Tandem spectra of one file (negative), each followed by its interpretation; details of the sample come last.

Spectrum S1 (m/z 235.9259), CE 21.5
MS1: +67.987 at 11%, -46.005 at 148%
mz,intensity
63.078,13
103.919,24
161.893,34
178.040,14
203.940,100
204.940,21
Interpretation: Reads as inorganic or metal-containing ion. Retention time: 1940 s.

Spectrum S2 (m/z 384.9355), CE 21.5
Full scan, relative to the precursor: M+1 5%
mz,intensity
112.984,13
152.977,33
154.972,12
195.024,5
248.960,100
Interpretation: Reads as inorganic or metal-containing ion. Retention time: 1942 s.

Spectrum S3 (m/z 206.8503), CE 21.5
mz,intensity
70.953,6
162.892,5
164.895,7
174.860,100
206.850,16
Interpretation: Reads as inorganic or metal-containing ion. Retention time: 1942 s.

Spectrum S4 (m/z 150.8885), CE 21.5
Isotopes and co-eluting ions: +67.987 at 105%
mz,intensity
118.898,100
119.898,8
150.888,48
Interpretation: Reads as inorganic or metal-containing ion. This scan alone may not settle the call. Retention time: 1940 s.

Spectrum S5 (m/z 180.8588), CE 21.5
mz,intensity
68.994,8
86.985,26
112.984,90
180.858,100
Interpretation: Reads as inorganic or metal-containing ion. The spectrum may be mixed. Retention time: 1940 s.

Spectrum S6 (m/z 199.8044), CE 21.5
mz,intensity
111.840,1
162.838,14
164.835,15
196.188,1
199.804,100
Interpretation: Reads as inorganic or metal-containing ion. Retention time: 1941 s.

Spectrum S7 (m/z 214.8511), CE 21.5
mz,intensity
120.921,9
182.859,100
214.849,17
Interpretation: Reads as inorganic or metal-containing ion. This scan alone may not settle the call. The spectrum may be mixed. Retention time: 1939 s.

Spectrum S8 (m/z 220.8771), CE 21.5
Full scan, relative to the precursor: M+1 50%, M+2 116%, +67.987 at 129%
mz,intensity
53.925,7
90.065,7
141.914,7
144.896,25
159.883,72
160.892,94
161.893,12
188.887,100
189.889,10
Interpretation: Reads as inorganic or metal-containing ion. Retention time: 1941 s.

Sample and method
Organism: Solanum lycopersicum
MS platform: Thermo Q Exactive Plus Orbitrap
This injection: extract: isopropanol/chloroform/methanol lipid extraction; material: roots; treatment: control (no waterlogging); method: C30 reversed phase, negative mode; strain: Moneymaker; chromatography: Reversed phase; Thermo Accucore C30 (150 x 2.1mm,2.6um)
Title: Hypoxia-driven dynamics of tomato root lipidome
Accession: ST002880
